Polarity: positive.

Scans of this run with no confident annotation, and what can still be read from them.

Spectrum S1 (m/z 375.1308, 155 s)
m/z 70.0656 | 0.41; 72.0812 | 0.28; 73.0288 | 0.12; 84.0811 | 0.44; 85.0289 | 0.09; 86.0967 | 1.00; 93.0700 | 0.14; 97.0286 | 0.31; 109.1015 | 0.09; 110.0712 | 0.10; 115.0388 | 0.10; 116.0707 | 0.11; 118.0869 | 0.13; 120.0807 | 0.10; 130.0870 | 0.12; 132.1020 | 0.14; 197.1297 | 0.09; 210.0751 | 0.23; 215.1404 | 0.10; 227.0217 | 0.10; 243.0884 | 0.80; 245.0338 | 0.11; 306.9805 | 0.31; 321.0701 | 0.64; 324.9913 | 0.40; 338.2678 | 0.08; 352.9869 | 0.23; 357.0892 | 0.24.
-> Losses from the precursor: C5H8O4 to 243.0884. By mass alone: 132.1020 C6H14NO2+, 130.0870 C6H12NO2+, 120.0807 C8H10N+, 118.0869 C5H12NO2+, 116.0707 C5H10NO2+, 115.0388 C5H7O3+, 110.0712 C5H8N3+, 109.1015 C8H13+, 97.0286 C5H5O2+, 93.0700 C7H9+, 86.0967 C5H12N+, 85.0289 C4H5O2+, 84.0811 C5H10N+, 73.0288 C3H5O2+, 72.0812 C4H10N+, 70.0656 C4H8N+.

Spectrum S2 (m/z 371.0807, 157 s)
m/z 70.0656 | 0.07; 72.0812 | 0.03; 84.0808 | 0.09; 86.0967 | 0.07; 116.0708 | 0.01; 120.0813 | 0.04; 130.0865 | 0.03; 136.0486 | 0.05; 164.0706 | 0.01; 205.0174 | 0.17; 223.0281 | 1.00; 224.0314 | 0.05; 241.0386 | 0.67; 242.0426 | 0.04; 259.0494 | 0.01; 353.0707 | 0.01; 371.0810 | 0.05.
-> Reads as metal adduct ion. (p = 0.79)

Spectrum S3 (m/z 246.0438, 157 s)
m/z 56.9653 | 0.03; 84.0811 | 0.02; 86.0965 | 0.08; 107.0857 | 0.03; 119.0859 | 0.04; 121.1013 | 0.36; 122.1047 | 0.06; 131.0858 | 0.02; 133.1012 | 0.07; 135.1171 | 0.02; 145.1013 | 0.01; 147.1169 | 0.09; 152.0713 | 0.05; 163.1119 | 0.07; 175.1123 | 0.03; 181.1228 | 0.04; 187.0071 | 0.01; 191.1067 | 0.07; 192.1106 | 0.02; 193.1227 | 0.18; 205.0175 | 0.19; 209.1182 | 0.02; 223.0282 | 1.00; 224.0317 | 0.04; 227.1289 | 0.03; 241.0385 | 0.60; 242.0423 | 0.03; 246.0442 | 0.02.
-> No confident match or formula.

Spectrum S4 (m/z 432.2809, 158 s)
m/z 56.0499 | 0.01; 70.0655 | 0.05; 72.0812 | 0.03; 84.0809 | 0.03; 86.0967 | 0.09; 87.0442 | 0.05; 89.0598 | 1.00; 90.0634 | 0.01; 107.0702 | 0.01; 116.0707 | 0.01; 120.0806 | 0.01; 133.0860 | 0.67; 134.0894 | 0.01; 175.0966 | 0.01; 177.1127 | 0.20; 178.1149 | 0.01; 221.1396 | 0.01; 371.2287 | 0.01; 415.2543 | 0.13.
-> Likely Nonaethylene glycol, OCCOCCOCCOCCOCCOCCOCCOCCOCCO (C18H38O10, [M+NH4]+). (p = 0.71).
Structure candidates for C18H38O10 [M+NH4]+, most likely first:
0.71 Nonaethylene glycol, OCCOCCOCCOCCOCCOCCOCCOCCOCCO
0.29 other
Annotated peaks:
415.2543 C18H39O10+ loss of NH3
177.1127 C8H17O4+
133.0860 C6H13O3+
89.0598 C4H9O2+
87.0442 C4H7O2+

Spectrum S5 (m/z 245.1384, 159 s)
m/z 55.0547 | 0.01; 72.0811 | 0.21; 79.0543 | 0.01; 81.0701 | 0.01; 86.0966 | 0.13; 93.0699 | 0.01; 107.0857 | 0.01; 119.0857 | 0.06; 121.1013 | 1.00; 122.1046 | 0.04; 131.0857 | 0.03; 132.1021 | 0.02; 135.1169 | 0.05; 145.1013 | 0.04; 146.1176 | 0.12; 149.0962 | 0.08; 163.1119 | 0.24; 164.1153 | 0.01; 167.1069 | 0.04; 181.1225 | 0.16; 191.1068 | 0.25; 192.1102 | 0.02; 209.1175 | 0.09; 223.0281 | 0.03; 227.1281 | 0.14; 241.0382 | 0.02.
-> Losses from the precursor: H2O to 227.1281, 3 H2O to 191.1068, CH2O2 + H2O to 181.1225. By mass alone: 121.1013 C9H13+, 86.0966 C5H12N+, 72.0811 C4H10N+.

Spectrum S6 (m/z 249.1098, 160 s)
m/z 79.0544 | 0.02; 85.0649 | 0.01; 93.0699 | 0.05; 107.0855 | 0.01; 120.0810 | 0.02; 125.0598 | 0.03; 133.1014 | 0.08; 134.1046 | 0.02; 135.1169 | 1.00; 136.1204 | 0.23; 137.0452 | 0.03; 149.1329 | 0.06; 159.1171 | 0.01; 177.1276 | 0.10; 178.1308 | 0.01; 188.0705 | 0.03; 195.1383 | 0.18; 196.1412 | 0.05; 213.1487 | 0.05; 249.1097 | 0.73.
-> Best ion formula, uncertain: C12H18NaO4+. Another ion of the same compound would help confirm this. (p = 0.83).
Annotated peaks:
249.1097 precursor
135.1169 C10H15+
133.1014 C10H13+
93.0699 C7H9+

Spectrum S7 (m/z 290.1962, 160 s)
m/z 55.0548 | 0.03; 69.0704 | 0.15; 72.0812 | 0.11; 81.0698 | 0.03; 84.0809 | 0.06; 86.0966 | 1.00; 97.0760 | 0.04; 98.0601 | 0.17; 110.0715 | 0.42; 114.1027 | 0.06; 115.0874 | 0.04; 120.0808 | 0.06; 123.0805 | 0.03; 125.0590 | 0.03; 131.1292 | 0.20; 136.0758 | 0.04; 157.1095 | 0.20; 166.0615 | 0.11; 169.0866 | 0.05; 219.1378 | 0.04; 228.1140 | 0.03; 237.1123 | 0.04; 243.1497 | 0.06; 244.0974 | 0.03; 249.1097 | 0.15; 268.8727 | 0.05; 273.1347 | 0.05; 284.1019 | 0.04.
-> Best ion formula, uncertain: C14H28NO5+. This spectrum alone may not be enough to confirm it. (p = 0.62).
Annotated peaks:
219.1378 C14H19O2+ loss of H9NO3
69.0704 C5H9+

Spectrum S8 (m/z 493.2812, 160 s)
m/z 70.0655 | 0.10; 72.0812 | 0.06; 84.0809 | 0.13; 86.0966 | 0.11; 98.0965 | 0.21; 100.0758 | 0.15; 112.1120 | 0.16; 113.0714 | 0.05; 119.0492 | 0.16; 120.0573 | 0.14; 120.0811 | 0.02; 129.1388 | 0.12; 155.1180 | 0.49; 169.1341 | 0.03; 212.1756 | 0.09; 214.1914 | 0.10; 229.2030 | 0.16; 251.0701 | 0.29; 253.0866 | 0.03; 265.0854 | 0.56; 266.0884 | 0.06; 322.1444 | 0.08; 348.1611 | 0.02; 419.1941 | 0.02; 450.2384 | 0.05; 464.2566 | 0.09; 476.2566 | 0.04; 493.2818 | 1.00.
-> [M+H]+ of C28H36N4O4; a weak lead is O=C1C2c3cc(ccc3OC2c2ccc(O)cc2)C2CC(O)=NCCCN1CCCCNCCCN2 or something close to it. Class: 2-arylbenzofuran flavonoids. (p = 0.52).
Structure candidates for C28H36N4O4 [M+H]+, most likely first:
0.35 O=C1C2c3cc(ccc3OC2c2ccc(O)cc2)C2CC(O)=NCCCN1CCCCNCCCN2
0.12 O=C1CC2NCCCNCCCCN(CCCN1)C(=O)C=Cc1ccc(O)c(c1)Oc1ccc2cc1
0.11 O=C1CC2NCCCNCCCCN(CCCN1)C(=O)C1c3c(cccc32)OC1c1ccc(O)cc1
0.06 O=C1CC2NCCCCNCCCN(CCCN1)C(=O)C1c3cc2ccc3OC1c1ccc(O)cc1
0.36 other
Annotated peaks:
493.2818 precursor
476.2566 C28H34N3O4+ loss of NH3
464.2566 C27H34N3O4+ loss of CH3N
450.2384 C26H32N3O4+ loss of C2H5N
348.1611 C22H22NO3+
322.1444 C20H20NO3+
265.0854 C17H13O3+
253.0866 C16H13O3+
251.0701 C16H11O3+
229.2030 C11H25N4O+
214.1914 C11H24N3O+
212.1756 C11H22N3O+
169.1341 C9H17N2O+
155.1180 C8H15N2O+
129.1388 C7H17N2+
120.0811 C8H10N+
120.0573 C8H8O+•
119.0492 C8H7O+
113.0714 C5H9N2O+
112.1120 C7H14N+
100.0758 C5H10NO+
98.0965 C6H12N+
86.0966 C5H12N+
84.0809 C5H10N+
72.0812 C4H10N+
70.0655 C4H8N+

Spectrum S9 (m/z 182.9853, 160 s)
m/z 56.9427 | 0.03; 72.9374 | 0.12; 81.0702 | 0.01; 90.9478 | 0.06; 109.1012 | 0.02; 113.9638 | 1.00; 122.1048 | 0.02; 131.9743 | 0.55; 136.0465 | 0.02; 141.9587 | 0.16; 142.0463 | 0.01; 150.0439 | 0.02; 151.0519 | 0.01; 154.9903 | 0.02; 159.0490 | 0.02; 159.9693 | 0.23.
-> Reads as inorganic or metal-containing ion. (p = 0.80)

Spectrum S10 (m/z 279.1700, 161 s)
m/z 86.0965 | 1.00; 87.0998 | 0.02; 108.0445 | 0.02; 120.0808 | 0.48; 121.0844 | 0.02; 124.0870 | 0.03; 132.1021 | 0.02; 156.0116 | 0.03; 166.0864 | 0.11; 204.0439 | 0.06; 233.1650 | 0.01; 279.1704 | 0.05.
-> Likely H-Leu-Phe-OH, CC(C)CC(N)C(=O)NC(Cc1ccccc1)C(=O)O or a close isomer (C15H22N2O3, [M+H]+). Class: Carboxylic acids and derivatives. (p = 0.75).
Structure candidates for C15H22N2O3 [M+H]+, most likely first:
0.42 H-Leu-Phe-OH, CC(C)CC(N)C(=O)NC(Cc1ccccc1)C(=O)O
0.06 H-Ile-Phe, CCC(C)C(N)C(=O)NC(Cc1ccccc1)C(=O)O
0.52 other
Annotated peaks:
279.1704 precursor
166.0864 C9H12NO2+
120.0808 C8H10N+
86.0965 C5H12N+

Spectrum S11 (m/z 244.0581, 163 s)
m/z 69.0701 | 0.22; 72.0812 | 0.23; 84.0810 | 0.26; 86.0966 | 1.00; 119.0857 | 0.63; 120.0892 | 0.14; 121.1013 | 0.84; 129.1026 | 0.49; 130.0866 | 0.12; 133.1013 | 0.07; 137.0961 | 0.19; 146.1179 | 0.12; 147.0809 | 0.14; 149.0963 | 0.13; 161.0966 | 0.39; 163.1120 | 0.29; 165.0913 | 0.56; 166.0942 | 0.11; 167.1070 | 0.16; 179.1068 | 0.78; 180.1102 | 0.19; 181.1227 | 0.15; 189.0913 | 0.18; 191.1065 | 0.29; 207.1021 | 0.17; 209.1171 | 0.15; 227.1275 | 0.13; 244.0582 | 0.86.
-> Composition C11H11NNaO4+; not identified further. Another ion of the same compound would help confirm this. Much of the strong signal is not assigned to this ion.

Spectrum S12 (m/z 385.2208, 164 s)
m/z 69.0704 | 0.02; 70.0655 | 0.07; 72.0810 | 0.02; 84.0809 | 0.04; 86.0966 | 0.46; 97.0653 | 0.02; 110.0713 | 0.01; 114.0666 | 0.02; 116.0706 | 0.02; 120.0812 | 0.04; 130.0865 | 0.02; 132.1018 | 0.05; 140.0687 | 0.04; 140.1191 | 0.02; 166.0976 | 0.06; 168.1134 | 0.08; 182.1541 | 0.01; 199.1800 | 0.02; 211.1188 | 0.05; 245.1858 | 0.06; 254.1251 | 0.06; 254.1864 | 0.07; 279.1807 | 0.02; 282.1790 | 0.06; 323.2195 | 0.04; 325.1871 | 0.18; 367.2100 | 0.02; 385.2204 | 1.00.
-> Best ion formula, uncertain: C16H29N6O5+. (p = 0.50).
Annotated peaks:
385.2204 precursor
367.2100 C16H27N6O4+ loss of H2O
325.1871 C15H25N4O4+ loss of CH4N2O
323.2195 C15H27N6O2+ loss of CH2O3
282.1790 C12H22N6O2+•
279.1807 C14H23N4O2+
254.1864 C13H24N3O2+
254.1251 C10H16N5O3+
245.1858 C12H25N2O3+
211.1188 C9H15N4O2+
199.1800 C11H23N2O+
168.1134 C8H14N3O+
166.0976 C8H12N3O+
140.1191 C7H14N3+
132.1018 C6H14NO2+
130.0865 C6H12NO2+
120.0812 C8H10N+
86.0966 C5H12N+
84.0809 C5H10N+
70.0655 C4H8N+

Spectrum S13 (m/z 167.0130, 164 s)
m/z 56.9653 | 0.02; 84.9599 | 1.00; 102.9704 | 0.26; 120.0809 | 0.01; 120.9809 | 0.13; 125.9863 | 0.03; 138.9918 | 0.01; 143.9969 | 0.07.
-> Reads as inorganic or metal-containing ion. (p = 0.80)

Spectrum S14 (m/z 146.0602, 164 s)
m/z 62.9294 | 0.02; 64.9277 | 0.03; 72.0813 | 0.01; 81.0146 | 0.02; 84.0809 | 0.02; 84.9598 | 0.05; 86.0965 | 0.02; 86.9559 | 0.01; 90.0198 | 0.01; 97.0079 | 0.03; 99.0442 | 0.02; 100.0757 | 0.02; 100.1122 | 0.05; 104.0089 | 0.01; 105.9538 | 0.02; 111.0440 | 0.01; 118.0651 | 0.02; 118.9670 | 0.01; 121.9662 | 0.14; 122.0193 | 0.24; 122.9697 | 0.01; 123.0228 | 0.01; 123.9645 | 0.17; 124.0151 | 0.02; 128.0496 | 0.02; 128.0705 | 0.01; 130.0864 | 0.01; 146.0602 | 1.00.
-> Best ion formula, uncertain: C9H8NO+.

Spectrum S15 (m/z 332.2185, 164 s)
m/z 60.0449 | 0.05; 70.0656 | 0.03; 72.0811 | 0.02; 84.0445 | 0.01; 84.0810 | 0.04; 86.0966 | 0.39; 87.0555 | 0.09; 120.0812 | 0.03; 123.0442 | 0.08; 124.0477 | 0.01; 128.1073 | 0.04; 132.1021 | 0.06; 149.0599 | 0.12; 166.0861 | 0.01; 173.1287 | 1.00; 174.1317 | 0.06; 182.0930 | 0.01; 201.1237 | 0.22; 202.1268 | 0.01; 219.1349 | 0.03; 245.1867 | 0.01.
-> [M+H]+ of C15H29N3O5; a weak lead is Ser-Ile-Leu, CCC(C)C(NC(=O)C(N)CO)C(=O)NC(CC(C)C)C(=O)O or something close to it. (p = 0.51).
Structure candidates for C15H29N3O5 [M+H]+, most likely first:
0.16 Ser-Ile-Ile, CCC(C)C(NC(=O)C(NC(=O)C(N)CO)C(C)CC)C(=O)O
0.10 Ser-Ile-Leu, CCC(C)C(NC(=O)C(N)CO)C(=O)NC(CC(C)C)C(=O)O
0.04 Ser-Leu-Leu, CC(C)CC(NC(=O)C(CC(C)C)NC(=O)C(N)CO)C(=O)O
0.04 Ser-Leu-Ile, CCC(C)C(NC(=O)C(CC(C)C)NC(=O)C(N)CO)C(=O)O
0.66 other
Annotated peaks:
201.1237 C9H17N2O3+
173.1287 C8H17N2O2+
149.0599 C9H9O2+
132.1021 C6H14NO2+
128.1073 C7H14NO+
123.0442 C7H7O2+
87.0555 C3H7N2O+
86.0966 C5H12N+
60.0449 C2H6NO+

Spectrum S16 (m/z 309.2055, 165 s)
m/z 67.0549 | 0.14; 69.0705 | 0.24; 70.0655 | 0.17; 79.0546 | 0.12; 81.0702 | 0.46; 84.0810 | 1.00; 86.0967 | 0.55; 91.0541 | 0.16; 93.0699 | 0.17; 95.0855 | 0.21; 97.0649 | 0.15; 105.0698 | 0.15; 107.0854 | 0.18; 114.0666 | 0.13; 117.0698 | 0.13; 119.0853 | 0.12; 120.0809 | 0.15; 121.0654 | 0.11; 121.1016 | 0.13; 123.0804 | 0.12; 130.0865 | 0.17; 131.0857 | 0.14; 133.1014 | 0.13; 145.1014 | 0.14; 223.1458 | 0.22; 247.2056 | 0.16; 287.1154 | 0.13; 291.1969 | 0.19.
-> By mass alone: 145.1014 C11H13+, 133.1014 C10H13+, 131.0857 C10H11+, 130.0865 C6H12NO2+, 121.1016 C9H13+, 121.0654 C8H9O+, 120.0809 C8H10N+, 119.0853 C9H11+, 117.0698 C9H9+, 107.0854 C8H11+, 105.0698 C8H9+, 97.0649 C6H9O+, 95.0855 C7H11+, 93.0699 C7H9+, 91.0541 C7H7+, 86.0967 C5H12N+, 84.0810 C5H10N+, 81.0702 C6H9+, 79.0546 C6H7+, 70.0655 C4H8N+, 69.0705 C5H9+, 67.0549 C5H7+.

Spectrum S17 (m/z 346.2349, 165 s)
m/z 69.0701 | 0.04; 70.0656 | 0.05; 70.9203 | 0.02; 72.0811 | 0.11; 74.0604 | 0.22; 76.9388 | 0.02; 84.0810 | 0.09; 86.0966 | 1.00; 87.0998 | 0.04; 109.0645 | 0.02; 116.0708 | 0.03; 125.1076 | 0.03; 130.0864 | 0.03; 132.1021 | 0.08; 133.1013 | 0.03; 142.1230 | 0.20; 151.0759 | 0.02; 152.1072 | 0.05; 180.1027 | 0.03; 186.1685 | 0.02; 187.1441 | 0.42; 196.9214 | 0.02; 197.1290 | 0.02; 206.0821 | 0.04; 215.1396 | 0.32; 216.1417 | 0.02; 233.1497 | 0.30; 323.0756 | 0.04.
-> [M+H]+ of C16H31N3O5; a weak lead is Thr-Leu-Ile, CCC(C)C(NC(=O)C(CC(C)C)NC(=O)C(N)C(C)O)C(=O)O or something close to it. (p = 0.52).
Structure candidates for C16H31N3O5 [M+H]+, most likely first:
0.13 Thr-Ile-Ile, CCC(C)C(NC(=O)C(NC(=O)C(N)C(C)O)C(C)CC)C(=O)O
0.07 Thr-Ile-Leu, CCC(C)C(NC(=O)C(N)C(C)O)C(=O)NC(CC(C)C)C(=O)O
0.05 Thr-Leu-Ile, CCC(C)C(NC(=O)C(CC(C)C)NC(=O)C(N)C(C)O)C(=O)O
0.75 other
Annotated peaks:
233.1497 C10H21N2O4+
215.1396 C10H19N2O3+
187.1441 C9H19N2O2+
152.1072 C9H14NO+
142.1230 C8H16NO+
132.1021 C6H14NO2+
86.0966 C5H12N+
84.0810 C5H10N+
74.0604 C3H8NO+
72.0811 C4H10N+
70.0656 C4H8N+

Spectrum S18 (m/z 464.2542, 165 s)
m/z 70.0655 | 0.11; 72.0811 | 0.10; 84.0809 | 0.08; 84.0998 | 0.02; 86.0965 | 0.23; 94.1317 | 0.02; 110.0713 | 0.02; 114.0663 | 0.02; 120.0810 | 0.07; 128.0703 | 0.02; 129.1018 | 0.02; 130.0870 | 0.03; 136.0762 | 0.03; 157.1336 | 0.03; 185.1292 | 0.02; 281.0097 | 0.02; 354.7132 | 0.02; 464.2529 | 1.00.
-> Best ion formula, uncertain: C25H35N3NaO4+. Another ion of the same compound would help confirm this. (p = 0.75).
Annotated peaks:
464.2529 precursor
185.1292 C9H17N2O2+
157.1336 C8H17N2O+
136.0762 C8H10NO+
130.0870 C6H12NO2+
129.1018 C6H13N2O+
128.0703 C6H10NO2+
120.0810 C8H10N+
114.0663 C4H8N3O+
110.0713 C5H8N3+
86.0965 C5H12N+
84.0809 C5H10N+
72.0811 C4H10N+
70.0655 C4H8N+

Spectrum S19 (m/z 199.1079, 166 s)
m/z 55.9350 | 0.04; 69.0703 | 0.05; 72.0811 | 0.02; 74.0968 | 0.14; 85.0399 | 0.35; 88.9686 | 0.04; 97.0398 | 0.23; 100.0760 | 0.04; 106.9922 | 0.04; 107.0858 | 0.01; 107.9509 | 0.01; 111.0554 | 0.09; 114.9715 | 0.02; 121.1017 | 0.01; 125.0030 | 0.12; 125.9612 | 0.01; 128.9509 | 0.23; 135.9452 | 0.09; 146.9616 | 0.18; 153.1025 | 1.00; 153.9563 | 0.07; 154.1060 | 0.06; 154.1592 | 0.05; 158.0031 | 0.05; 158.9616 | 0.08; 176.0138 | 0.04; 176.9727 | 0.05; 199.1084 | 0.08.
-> Ion C9H15N2O3+, likely [M+H]+ of C9H14N2O3; structure open. Class: Carboxylic acids and derivatives. (p = 0.89).
Annotated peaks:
199.1084 precursor
153.1025 C8H13N2O+ loss of CH2O2
111.0554 C5H7N2O+ loss of C4H8O2
97.0398 C4H5N2O+
85.0399 C3H5N2O+
74.0968 C4H12N+
69.0703 C5H9+
